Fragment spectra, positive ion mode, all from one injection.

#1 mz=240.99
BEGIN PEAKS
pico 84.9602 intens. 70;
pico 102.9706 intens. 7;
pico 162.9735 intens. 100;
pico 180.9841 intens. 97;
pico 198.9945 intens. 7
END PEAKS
Reads as inorganic or metal-containing ion. Confidence 0.80. Retention time: 267 s.

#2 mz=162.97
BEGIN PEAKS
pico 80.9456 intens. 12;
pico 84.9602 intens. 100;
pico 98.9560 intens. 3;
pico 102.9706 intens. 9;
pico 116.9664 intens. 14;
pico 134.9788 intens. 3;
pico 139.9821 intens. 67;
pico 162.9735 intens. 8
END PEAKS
Reads as inorganic or metal-containing ion. Confidence 0.80. Retention time: 239 s.

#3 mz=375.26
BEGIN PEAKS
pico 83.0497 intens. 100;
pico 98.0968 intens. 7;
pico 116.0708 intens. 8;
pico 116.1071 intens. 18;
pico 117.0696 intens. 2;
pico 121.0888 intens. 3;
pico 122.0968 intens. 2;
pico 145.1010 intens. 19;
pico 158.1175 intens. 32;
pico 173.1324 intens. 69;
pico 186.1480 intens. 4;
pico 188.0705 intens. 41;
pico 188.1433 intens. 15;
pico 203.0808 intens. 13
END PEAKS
By mass alone: 173.1324 C13H17+, 145.1010 C11H13+, 116.0708 C5H10NO2+, 98.0968 C6H12N+, 83.0497 C5H7O+. Retention time: 269 s.

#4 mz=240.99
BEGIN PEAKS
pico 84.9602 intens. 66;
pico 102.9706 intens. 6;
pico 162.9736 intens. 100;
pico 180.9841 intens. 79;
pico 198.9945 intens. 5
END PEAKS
Reads as inorganic or metal-containing ion. Confidence 0.80. Retention time: 242 s.

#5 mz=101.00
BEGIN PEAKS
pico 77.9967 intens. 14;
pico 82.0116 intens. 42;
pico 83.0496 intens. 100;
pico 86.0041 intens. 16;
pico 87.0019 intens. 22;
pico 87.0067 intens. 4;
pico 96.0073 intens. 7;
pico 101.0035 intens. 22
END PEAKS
No annotation. Retention time: 264 s.

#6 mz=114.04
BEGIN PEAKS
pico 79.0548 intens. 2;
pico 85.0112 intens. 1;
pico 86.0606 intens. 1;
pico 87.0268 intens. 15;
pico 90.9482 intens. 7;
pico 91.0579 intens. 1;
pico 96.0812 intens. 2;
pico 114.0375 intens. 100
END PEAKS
Unassigned. Retention time: 264 s.

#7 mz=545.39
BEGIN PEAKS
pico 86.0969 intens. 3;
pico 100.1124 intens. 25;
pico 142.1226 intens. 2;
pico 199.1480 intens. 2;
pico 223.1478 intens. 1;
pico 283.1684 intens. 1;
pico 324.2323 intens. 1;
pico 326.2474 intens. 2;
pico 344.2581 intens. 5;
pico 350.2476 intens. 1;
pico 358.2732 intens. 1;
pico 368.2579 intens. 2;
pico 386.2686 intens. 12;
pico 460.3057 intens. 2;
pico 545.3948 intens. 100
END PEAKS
By mass alone: 100.1124 C6H14N+, 86.0969 C5H12N+. Retention time: 266 s.

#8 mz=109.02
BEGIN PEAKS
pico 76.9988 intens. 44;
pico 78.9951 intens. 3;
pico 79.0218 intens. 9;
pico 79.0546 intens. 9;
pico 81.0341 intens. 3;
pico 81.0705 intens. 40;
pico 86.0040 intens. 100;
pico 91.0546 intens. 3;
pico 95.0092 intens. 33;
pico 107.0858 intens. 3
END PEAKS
Unknown. Retention time: 265 s.

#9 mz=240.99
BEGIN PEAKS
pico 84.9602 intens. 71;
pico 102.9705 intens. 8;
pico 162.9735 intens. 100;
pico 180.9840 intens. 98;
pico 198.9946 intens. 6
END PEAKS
Reads as inorganic or metal-containing ion. Confidence 0.80. Retention time: 255 s.

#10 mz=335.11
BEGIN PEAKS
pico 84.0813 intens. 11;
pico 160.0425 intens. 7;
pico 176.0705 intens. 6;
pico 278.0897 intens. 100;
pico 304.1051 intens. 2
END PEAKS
By mass alone: 84.0813 C5H10N+. Retention time: 266 s.

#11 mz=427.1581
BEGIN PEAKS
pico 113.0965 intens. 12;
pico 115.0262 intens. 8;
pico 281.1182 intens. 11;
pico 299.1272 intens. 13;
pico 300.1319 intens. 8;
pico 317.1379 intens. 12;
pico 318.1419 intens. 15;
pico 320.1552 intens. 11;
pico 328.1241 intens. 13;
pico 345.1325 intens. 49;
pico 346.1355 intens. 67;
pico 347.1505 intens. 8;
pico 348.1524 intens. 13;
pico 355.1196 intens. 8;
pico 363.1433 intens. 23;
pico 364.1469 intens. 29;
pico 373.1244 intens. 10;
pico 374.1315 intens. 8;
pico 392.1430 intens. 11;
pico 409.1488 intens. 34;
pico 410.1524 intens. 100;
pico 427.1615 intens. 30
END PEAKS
By mass alone: 113.0965 C7H13O+. Retention time: 251 s.

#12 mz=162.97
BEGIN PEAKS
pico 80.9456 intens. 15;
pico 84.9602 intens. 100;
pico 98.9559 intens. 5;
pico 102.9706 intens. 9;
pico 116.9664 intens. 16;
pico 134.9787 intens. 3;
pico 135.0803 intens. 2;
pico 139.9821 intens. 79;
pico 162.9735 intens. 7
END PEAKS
Reads as inorganic or metal-containing ion. Confidence 0.80. Retention time: 245 s.

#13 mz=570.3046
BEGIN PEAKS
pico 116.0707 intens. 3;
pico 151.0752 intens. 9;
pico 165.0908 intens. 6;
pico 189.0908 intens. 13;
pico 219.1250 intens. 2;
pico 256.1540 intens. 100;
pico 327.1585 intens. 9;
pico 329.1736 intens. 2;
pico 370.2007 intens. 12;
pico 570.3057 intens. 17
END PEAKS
Unknown. Retention time: 255 s.

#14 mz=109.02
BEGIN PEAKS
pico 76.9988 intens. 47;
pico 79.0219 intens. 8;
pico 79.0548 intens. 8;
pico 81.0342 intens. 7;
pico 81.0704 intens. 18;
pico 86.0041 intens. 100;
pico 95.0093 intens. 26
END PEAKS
Unknown. Retention time: 251 s.

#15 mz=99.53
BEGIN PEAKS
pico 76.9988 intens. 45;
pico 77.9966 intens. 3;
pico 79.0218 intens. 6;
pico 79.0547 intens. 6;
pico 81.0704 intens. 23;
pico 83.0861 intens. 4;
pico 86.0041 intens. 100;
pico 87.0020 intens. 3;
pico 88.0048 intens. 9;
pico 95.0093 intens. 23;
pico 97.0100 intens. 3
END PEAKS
No annotation. Retention time: 265 s.

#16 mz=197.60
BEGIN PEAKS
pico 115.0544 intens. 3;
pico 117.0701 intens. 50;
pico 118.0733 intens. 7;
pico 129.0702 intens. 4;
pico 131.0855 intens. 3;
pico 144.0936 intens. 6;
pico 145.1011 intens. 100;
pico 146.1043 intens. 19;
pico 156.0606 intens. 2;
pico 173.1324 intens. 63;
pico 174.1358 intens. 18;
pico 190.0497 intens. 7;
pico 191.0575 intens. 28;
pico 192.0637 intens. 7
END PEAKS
Not annotated. Retention time: 257 s.

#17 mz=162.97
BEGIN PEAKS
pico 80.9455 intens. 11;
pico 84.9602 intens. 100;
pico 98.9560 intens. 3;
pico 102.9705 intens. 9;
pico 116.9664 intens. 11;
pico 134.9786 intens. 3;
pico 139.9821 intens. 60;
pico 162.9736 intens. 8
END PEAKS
Reads as inorganic or metal-containing ion. Confidence 0.80. Retention time: 269 s.

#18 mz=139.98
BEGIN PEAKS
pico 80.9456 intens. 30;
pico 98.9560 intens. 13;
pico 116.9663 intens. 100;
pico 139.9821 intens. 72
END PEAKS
Reads as inorganic or metal-containing ion. Confidence 0.80. Retention time: 242 s.

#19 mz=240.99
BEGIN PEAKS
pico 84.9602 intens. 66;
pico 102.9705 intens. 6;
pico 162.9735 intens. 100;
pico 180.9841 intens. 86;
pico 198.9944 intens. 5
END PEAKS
Reads as inorganic or metal-containing ion. Confidence 0.80. Retention time: 261 s.

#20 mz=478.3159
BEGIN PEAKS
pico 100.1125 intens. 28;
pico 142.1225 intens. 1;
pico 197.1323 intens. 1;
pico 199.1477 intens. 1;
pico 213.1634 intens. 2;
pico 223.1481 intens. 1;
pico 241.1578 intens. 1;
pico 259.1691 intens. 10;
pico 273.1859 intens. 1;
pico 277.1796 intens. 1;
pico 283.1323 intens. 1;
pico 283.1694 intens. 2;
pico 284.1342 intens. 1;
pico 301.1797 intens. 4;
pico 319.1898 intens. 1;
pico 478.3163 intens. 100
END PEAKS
By mass alone: 100.1125 C6H14N+. Retention time: 244 s.

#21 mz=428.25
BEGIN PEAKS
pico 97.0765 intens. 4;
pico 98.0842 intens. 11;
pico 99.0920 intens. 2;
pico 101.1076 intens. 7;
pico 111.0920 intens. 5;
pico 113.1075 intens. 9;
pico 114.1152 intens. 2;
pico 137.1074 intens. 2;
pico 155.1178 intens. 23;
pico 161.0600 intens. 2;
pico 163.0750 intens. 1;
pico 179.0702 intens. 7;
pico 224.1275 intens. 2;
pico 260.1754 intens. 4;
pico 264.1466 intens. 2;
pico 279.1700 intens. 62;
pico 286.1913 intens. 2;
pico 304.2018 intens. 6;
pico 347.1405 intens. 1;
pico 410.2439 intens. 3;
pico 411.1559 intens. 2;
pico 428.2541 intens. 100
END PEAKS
By mass alone: 113.1075 C6H13N2+, 111.0920 C6H11N2+, 101.1076 C5H13N2+, 97.0765 C5H9N2+. Retention time: 248 s.

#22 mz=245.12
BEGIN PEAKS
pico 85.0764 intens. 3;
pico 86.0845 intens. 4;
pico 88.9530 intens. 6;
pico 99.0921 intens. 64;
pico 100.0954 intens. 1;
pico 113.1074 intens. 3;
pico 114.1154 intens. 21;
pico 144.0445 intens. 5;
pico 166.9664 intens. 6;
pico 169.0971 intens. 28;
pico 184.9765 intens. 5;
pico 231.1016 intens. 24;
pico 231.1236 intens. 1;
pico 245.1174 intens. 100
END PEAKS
Unknown. Retention time: 259 s.

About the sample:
Instrument: Q Exactive
Preparation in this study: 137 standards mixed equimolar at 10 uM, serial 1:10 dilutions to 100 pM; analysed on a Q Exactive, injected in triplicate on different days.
Method: Q Exactive
Material: mixture of 137 standard compounds
Run type: standard
Dose: 10 uM
Data set: 137 Standarts QE No Background
